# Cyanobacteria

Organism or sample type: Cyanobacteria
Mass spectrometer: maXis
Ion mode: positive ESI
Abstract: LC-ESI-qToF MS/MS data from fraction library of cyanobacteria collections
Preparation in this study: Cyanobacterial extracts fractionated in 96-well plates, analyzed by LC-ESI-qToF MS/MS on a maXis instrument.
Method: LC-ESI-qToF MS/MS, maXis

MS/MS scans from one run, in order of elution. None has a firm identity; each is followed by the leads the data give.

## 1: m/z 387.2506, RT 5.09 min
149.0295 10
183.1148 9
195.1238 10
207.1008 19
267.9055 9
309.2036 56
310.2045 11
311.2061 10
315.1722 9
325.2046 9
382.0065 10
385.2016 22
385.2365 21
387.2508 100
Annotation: Composition C22H36NaO4+; not identified further. This scan alone may not settle the call.

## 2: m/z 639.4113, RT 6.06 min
105.0675 10
173.1303 11
185.0887 11
210.0648 13
277.1825 14 = C17H25O3+
319.2137 12 = C16H31O6+
354.2634 12
361.2342 17 = C20H34NaO4+
429.7459 11
465.2406 13 = C23H38NaO8+
503.8354 11
553.3032 12 = C27H46NaO10+
637.4440 12
639.4042 100 = C33H60NaO10+ precursor
Annotation: [M+Na]+ of C33H60O10; probably Nonoxynol-9, CCCCCCCCCc1ccc(OCCOCCOCCOCCOCCOCCOCCOCCOCCO)cc1 or a near isomer. Another ion of the same compound would help confirm this.

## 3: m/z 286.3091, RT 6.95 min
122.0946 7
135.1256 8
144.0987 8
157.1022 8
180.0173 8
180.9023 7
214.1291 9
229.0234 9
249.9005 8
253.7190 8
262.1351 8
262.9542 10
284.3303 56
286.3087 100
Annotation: Best ion formula, uncertain: C18H40NO+. This scan alone may not settle the call.

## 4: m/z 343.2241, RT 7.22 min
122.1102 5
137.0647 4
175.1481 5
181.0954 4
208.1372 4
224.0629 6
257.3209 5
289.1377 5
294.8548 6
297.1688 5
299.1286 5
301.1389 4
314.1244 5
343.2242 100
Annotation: Best ion formula, uncertain: C22H31O3+. This scan alone may not settle the call.

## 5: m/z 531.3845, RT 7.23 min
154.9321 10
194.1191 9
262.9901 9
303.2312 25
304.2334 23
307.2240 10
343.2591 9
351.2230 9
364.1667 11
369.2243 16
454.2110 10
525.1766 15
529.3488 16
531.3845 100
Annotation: Best ion formula, uncertain: C27H56NaO8+. Another ion of the same compound would help confirm this. Much of the strong signal is not assigned to this ion.

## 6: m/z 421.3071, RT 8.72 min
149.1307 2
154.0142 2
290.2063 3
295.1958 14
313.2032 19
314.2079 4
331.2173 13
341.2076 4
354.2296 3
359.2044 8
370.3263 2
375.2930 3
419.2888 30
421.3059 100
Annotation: Best ion formula, uncertain: C27H42NaO2+. Another ion of the same compound would help confirm this.

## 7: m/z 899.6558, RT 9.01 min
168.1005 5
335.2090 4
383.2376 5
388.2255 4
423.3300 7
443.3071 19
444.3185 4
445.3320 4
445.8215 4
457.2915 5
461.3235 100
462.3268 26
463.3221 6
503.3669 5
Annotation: Best ion formula, uncertain: C52H92NaO10+.

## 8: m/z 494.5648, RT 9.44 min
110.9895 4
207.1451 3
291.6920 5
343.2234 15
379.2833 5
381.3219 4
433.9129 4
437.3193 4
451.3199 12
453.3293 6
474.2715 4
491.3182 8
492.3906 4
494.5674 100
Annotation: Best ion formula, uncertain: C34H72N+. This scan alone may not settle the call.

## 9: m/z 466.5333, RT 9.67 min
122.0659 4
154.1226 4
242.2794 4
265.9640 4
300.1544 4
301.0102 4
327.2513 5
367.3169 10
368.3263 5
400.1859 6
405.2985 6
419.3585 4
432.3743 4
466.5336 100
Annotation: Best ion formula, uncertain: C32H68N+. This scan alone may not settle the call.

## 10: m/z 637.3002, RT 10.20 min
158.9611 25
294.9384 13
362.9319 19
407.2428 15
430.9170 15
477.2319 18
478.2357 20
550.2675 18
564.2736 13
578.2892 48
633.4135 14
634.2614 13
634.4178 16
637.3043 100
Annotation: Best ion formula, uncertain: C34H46NaO10+. This scan alone may not settle the call.

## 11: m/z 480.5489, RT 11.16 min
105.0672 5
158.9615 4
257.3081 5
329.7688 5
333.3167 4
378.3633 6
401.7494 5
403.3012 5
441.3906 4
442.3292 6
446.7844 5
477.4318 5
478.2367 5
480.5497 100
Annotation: Best ion formula, uncertain: C33H70N+. This scan alone may not settle the call.

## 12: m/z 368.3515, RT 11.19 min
114.0912 8 = C6H12NO+
135.0520 8
136.1158 8
146.0169 9
178.9380 8
212.2031 13 = C13H26NO+
282.3152 66 = C19H40N+
283.3227 11
308.3274 11 = C21H42N+
326.3430 30 = C21H44NO+
327.3483 9
349.3463 11
366.3698 24
368.3513 100 = C23H46NO2+ precursor
Annotation: Best ion formula, uncertain: C23H46NO2+.

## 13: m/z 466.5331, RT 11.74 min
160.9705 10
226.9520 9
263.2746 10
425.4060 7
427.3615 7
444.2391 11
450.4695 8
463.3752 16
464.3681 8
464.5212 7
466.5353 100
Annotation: Best ion formula, uncertain: C32H68N+. This scan alone may not settle the call.

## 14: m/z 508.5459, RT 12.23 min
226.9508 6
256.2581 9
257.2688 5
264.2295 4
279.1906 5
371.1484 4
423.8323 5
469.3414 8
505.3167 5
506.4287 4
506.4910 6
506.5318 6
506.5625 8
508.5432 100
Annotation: Best ion formula, uncertain: C34H70NO+. This scan alone may not settle the call.

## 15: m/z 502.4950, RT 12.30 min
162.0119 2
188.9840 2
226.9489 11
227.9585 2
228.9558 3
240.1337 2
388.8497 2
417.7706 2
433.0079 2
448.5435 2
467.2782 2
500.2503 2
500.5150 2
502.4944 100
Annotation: Best ion formula, uncertain: C32H65NNaO+. Another ion of the same compound would help confirm this.

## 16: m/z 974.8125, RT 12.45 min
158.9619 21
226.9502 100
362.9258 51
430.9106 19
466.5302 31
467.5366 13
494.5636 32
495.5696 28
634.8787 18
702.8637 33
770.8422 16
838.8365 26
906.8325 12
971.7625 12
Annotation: Best ion formula, uncertain: C63H108NO6+. This scan alone may not settle the call. Much of the strong signal is not assigned to this ion.

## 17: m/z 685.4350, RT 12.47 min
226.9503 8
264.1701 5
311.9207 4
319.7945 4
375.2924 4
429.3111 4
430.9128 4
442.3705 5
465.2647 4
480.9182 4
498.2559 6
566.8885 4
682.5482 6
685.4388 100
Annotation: Best ion formula, uncertain: C42H63NaO4P+. Another ion of the same compound would help confirm this.
